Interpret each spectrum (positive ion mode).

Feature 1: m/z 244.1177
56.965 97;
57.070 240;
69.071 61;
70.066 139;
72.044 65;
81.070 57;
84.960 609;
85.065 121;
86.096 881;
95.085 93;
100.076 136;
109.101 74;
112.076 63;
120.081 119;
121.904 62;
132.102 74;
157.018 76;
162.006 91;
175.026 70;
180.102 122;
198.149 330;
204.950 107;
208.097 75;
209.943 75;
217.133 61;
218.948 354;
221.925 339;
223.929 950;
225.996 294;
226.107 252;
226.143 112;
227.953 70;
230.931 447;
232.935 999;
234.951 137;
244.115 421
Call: Precursor loses H2O to 226.107, CH2O2 + H2O to 180.102. Low-mass fragments fit 132.102 C6H14NO2+, 120.081 C8H10N+, 112.076 C6H10NO+, 109.101 C8H13+, 100.076 C5H10NO+, 95.085 C7H11+, 86.096 C5H12N+, 85.065 C5H9O+, 81.070 C6H9+, 72.044 C3H6NO+, 70.066 C4H8N+, 69.071 C5H9+, 57.070 C4H9+. It comes off at 3.7 min.

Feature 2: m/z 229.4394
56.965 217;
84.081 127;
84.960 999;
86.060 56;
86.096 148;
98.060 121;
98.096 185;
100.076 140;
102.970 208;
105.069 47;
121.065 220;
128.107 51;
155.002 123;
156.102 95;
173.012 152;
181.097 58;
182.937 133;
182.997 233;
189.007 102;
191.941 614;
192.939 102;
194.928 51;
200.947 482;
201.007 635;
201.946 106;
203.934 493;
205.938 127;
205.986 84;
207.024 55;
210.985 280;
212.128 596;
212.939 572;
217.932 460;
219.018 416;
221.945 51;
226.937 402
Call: No confident match or formula. It comes off at 2.1 min.

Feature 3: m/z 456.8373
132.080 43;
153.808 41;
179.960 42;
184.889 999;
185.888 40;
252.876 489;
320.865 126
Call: Reads as inorganic or metal-containing ion. Confidence 0.80. It comes off at 9.1 min.

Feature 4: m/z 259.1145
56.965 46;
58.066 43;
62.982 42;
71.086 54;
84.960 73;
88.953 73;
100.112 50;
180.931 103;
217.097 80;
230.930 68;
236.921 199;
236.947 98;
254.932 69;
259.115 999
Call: Low-mass fragments fit 71.086 C5H11+, 58.066 C3H8N+. It comes off at 6.5 min.

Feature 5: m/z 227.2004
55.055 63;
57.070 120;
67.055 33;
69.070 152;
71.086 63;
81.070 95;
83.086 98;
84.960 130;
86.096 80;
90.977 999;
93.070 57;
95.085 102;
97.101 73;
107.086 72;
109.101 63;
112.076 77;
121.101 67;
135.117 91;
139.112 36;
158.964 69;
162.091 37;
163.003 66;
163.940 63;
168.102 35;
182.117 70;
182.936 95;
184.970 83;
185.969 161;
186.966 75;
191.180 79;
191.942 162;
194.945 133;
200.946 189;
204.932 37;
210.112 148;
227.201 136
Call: Ion C14H27O2+, likely [M+H]+ of C14H26O2; structure open. Some main peaks are unassigned, so the spectrum may be mixed. It comes off at 3.7 min.

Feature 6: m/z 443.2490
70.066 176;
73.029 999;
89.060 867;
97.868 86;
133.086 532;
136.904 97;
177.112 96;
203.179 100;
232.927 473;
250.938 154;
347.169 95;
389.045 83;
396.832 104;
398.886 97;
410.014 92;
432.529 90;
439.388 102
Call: Low-mass fragments fit 133.086 C6H13O3+, 89.060 C4H9O2+, 73.029 C3H5O2+, 70.066 C4H8N+. It comes off at 4.6 min.

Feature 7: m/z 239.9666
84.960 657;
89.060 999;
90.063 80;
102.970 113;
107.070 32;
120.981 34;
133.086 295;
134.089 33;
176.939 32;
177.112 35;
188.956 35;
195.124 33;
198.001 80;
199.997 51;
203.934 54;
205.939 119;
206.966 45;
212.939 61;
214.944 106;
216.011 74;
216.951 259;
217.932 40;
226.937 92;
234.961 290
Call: Likely calcium adduct ion: CaC3H6NO9+. Confidence 0.56. It comes off at 4.7 min.

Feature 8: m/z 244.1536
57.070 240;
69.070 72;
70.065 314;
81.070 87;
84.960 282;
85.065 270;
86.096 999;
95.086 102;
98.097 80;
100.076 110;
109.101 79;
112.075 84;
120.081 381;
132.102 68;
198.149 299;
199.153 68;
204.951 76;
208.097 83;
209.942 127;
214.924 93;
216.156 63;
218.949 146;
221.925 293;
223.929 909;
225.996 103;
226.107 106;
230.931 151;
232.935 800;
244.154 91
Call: Composition C12H22NO4+; not identified further. It comes off at 5.3 min.

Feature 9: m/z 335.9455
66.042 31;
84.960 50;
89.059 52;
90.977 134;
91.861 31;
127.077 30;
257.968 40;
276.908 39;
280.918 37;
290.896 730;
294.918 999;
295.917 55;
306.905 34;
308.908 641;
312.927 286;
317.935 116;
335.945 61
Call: Reads as inorganic or metal-containing ion. Confidence 0.80. It comes off at 3.7 min.

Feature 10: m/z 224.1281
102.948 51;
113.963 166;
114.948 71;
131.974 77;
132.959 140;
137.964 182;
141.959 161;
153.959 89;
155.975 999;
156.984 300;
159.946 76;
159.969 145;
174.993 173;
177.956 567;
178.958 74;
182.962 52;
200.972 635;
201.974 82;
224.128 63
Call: Best ion formula, uncertain: C12H18NO3+. The call may need more than this one scan. Some main peaks are unassigned, so the spectrum may be mixed. It comes off at 8.5 min.

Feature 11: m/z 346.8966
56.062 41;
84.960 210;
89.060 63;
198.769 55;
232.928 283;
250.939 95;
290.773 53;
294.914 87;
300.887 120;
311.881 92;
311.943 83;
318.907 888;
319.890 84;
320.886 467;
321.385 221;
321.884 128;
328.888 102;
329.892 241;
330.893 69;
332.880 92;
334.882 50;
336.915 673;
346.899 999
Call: Reads as inorganic or metal-containing ion. Confidence 0.80. It comes off at 0.2 min.

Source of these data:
Acquired on: Q Exactive
Study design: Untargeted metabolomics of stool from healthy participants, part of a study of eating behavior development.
Run type: blank
Method: C18 RP-UHPLC, Q Exactive, positive mode
Data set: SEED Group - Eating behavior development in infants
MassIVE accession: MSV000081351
